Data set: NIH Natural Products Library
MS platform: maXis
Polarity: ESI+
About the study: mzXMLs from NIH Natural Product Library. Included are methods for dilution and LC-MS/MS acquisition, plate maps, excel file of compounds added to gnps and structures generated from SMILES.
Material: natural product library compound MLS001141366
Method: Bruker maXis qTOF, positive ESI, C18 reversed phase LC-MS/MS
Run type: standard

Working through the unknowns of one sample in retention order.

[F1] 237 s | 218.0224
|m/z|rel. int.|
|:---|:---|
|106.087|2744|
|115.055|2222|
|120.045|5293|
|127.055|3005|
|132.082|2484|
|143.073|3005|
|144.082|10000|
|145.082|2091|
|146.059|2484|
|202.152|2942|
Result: Losses from the precursor: H3PO4 to 120.045. Formula: undetermined. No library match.

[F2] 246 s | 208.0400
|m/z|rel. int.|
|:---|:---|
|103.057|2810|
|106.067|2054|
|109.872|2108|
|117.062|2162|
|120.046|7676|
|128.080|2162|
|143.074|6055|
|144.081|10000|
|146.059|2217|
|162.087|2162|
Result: Candidate ion formulas, none certain: C10H10NO2S+ (score 0.20, explains 45%). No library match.

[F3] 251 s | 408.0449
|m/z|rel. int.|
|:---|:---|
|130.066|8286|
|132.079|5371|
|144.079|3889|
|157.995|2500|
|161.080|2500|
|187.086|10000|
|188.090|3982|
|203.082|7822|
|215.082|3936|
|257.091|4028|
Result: Formula: undetermined. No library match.

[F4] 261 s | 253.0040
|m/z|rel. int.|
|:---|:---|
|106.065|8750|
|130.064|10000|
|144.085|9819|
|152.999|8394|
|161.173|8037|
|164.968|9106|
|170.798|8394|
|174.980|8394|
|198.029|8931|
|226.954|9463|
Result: Formula: undetermined. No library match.

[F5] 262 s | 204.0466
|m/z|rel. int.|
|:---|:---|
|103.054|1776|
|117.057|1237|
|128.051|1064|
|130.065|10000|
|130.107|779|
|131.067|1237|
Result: Candidate ion formulas, none certain: C11H10NOS+ (score 0.84, explains 50%). Under C11H10NOS+: fragment formulas: 130.065 C9H8N+, 128.051 C9H6N+, 103.054 C8H7+. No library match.

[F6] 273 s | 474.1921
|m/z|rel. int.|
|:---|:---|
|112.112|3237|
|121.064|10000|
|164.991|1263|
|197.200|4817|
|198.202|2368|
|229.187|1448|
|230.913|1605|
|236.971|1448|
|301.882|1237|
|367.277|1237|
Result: Fragments with one fitting formula: 112.112 C7H14N+. Formula: undetermined. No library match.

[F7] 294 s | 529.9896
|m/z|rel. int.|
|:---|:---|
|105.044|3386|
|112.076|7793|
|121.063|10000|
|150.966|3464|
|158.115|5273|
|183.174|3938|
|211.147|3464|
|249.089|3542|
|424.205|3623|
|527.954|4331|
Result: Formula: undetermined. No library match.

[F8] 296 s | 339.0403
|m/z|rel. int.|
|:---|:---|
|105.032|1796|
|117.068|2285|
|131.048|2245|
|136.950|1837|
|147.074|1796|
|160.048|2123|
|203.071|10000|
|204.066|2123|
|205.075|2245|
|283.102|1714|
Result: Candidate ion formulas, none certain: C10H16N2O7PS+ (score 0.12, explains 78%). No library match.

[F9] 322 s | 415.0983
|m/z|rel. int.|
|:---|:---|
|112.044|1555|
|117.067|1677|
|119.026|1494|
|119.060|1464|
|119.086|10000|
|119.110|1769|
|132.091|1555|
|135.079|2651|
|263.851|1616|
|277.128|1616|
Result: Candidate ion formulas, none certain: C20H17F2N4O2S+ (score 0.81, explains 82%). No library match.

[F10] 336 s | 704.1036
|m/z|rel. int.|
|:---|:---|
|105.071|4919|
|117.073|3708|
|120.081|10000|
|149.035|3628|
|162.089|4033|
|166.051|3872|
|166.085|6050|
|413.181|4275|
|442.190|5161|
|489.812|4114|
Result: Candidate ion formulas, none certain: C26H30N3O16S2+ (score 0.08, explains 86%). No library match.

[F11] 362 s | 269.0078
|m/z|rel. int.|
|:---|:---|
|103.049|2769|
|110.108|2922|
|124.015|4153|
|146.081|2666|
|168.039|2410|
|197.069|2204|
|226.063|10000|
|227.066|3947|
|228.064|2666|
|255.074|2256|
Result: Fragments with one fitting formula: 103.049 C3H7N2O2+. Formula: undetermined. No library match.

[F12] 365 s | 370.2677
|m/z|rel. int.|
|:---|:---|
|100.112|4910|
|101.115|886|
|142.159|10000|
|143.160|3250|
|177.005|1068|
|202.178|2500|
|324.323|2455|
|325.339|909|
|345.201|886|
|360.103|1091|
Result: Fragments with one fitting formula: 142.159 C9H20N+, 100.112 C6H14N+. Formula: undetermined. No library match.

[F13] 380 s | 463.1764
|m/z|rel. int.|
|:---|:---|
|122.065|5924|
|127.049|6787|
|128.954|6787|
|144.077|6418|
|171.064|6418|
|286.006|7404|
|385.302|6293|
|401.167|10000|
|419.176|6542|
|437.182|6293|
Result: Formula: undetermined. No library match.

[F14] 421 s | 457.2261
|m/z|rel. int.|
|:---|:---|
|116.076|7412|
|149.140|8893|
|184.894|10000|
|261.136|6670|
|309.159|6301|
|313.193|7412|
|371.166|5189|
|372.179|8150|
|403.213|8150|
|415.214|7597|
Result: Losses from the precursor: C2H2O to 415.214. Fragments with one fitting formula: 149.140 C5H17N4O+. Formula: undetermined. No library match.

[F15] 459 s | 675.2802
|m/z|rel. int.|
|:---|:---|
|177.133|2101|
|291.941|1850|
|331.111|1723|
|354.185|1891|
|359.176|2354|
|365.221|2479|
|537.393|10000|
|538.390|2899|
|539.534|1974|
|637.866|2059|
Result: Formula: undetermined. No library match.

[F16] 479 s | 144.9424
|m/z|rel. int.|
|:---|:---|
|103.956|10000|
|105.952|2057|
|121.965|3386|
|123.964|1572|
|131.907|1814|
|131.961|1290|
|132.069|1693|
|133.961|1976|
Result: Reads as inorganic or metal-containing ion. Estimated probability 0.80.

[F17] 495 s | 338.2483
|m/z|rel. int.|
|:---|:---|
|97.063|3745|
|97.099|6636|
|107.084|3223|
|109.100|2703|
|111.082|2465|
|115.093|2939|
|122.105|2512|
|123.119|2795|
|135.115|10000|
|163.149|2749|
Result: Fragments with one fitting formula: 123.119 C9H15+. Formula: undetermined. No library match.

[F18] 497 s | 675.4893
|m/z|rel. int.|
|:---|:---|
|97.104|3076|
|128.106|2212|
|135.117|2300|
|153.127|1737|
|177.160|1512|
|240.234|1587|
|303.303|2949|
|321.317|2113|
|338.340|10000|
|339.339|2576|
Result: Formula: undetermined. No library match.

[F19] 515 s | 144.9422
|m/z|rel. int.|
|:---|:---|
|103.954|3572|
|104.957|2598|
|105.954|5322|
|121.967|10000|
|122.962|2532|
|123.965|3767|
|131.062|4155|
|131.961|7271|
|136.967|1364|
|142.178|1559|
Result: Reads as inorganic or metal-containing ion. Estimated probability 0.80.

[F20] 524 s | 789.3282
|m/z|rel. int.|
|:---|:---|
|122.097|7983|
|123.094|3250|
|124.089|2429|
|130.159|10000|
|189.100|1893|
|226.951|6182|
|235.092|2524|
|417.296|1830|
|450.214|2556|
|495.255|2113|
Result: Fragments with one fitting formula: 130.159 C8H20N+. Formula: undetermined. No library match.

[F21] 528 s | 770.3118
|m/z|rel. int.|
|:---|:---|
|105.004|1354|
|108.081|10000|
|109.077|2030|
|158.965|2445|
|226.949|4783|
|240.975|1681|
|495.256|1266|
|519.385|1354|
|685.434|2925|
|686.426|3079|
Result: Fragments with one fitting formula: 109.077 C6H9N2+. Formula: undetermined. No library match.

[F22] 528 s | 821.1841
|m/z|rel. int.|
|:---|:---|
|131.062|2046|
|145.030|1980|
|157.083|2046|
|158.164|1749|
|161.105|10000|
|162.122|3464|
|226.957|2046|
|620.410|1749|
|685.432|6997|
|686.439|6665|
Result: Fragments with one fitting formula: 158.164 C8H20N3+. Formula: undetermined. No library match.
